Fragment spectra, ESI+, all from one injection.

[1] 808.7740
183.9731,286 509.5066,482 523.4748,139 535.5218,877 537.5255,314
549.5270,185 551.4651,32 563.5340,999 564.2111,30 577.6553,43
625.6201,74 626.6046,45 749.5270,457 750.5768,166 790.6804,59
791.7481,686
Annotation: Composition C51H102NO5+; not identified further. Much of the strong signal is not assigned to this ion. Eluted at 69.9 min.

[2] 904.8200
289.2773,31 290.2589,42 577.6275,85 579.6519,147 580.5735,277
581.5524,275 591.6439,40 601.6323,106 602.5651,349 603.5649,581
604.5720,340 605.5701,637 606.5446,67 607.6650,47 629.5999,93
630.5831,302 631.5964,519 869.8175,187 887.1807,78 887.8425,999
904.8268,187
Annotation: Best ion formula, uncertain: C57H108NO6+. What was isolated is the M+2 isotope of that ion. Eluted at 69.7 min.

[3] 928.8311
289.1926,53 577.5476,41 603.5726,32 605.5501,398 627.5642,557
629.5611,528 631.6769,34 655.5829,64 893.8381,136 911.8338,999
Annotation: Composition C59H110NO6+; not identified further. Eluted at 69.5 min.

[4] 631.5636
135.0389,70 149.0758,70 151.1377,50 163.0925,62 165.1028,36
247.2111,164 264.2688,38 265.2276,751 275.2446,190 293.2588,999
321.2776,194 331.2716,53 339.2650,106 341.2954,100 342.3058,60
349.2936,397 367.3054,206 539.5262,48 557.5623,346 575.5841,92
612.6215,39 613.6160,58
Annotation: Composition C41H75O4+; not identified further. A better scan would help confirm this. Much of the strong signal is not assigned to this ion. Eluted at 70.1 min.

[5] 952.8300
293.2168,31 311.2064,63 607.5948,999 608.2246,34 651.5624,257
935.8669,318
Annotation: Composition C61H110NO6+; not identified further. A better scan would help confirm this. Eluted at 69.9 min.

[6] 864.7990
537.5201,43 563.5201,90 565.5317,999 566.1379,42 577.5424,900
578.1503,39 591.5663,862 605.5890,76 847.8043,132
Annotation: Composition C54H106NO6+; not identified further. A better scan would help confirm this. Eluted at 69.4 min.

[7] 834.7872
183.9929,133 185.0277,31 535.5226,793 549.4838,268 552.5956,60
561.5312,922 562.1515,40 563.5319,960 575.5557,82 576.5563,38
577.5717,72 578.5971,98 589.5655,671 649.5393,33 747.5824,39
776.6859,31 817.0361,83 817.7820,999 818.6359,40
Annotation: Composition C53H104NO5+; not identified further. Eluted at 69.6 min.

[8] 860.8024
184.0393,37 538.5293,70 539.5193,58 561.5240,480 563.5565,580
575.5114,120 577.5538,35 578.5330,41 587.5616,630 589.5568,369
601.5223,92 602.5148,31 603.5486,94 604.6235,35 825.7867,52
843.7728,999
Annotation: Best ion formula, uncertain: C55H106NO5+. A better scan would help confirm this. Eluted at 69.8 min.

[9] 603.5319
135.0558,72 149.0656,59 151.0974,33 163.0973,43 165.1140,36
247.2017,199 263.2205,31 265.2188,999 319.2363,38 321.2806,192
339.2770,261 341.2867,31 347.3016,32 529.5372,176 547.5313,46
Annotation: Best ion formula, uncertain: C39H71O4+. A better scan would help confirm this. Eluted at 69.2 min.

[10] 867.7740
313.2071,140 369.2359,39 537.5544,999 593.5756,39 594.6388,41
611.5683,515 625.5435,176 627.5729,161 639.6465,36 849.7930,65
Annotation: Best ion formula, uncertain: C57H103O5+. A better scan would help confirm this. Much of the strong signal is not assigned to this ion. Eluted at 69.7 min.

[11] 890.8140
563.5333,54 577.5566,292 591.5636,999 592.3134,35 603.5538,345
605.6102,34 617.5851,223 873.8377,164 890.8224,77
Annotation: Best ion formula, uncertain: C56H108NO6+. A better scan would help confirm this. Eluted at 69.3 min.

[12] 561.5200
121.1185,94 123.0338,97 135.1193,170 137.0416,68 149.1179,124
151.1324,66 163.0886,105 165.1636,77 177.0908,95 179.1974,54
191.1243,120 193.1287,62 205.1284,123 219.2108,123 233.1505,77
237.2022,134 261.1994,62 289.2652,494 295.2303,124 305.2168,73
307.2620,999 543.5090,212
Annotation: Neutral losses: H2O to 543.5090. Small ions: 165.1636 C12H21+. No formula scored well. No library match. Eluted at 69.8 min.

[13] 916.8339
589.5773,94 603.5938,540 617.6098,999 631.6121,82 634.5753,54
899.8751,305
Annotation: Best ion formula, uncertain: C58H110NO6+. Eluted at 69.4 min.
Peak assignments: 634.5753 = C40H76NO4+

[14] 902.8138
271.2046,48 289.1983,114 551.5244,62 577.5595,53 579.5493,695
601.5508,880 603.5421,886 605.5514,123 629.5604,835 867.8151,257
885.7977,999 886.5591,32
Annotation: Composition C57H108NO6+; not identified further. Eluted at 69.7 min.

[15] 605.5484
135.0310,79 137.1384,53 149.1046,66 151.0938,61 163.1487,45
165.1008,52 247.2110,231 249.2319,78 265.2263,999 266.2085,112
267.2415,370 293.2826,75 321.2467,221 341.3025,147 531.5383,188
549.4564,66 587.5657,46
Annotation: Composition C39H73O4+; not identified further. A better scan would help confirm this. Eluted at 69.8 min.

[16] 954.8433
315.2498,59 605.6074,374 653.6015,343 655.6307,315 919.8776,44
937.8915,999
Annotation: Composition C61H112NO6+; not identified further. A better scan would help confirm this. Eluted at 69.8 min.

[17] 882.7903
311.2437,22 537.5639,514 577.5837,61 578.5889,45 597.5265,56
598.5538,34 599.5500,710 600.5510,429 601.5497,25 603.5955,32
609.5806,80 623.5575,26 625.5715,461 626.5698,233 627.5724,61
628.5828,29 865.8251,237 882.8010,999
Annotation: Best ion formula, uncertain: C57H104NO5+. A better scan would help confirm this. Eluted at 69.2 min.

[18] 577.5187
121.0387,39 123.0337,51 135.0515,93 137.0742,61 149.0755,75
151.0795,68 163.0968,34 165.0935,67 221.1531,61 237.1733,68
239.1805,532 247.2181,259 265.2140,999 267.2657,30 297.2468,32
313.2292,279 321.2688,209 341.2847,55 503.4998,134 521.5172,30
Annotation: Best ion formula, uncertain: C37H69O4+. A better scan would help confirm this. Eluted at 69.4 min.

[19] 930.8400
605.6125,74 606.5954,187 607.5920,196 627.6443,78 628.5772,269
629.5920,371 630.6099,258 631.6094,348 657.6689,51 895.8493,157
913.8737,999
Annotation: Best ion formula, uncertain: C59H110NO6+. What was isolated is the M+2 isotope of that ion. Eluted at 69.6 min.

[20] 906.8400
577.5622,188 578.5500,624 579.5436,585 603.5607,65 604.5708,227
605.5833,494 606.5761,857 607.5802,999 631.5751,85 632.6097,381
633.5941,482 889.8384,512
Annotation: Best ion formula, uncertain: C57H112NO6+. A better scan would help confirm this. Eluted at 70.0 min.

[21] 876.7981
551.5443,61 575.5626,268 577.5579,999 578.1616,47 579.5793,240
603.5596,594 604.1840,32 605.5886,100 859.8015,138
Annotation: Composition C55H106NO6+; not identified further. A better scan would help confirm this. Eluted at 69.6 min.

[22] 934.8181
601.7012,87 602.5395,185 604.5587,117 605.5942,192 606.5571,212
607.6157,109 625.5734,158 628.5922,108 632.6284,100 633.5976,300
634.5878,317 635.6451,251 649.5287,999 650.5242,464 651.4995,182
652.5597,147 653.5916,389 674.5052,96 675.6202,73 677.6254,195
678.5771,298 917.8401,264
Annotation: Best ion formula, uncertain: C61H108NO5+. Another ion of the same compound would help confirm this. Eluted at 69.9 min.
Peak assignments: 602.5395 = C43H70O+•; 604.5587 = C43H72O+•; 607.6157 = C44H79+; 625.5734 = C39H77O5+; 628.5922 = C46H76+•; 633.5976 = C45H77O+; 635.6451 = C46H83+; 650.5242 = C43H70O4+•; 651.4995 = C42H67O5+; 677.6254 = C47H81O2+; 678.5771 = C45H76NO3+

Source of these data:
Source: Homo sapiens
Mass spectrometer: LTQ Orbitrap Velos
Preparation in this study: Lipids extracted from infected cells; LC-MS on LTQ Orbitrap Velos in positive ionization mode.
Material: cells
Time: 72 h post-infection
Strain: 2B4
Method: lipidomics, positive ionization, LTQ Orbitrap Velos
Treatment: icSARS-CoV infection
Dose: MOI 5
Study: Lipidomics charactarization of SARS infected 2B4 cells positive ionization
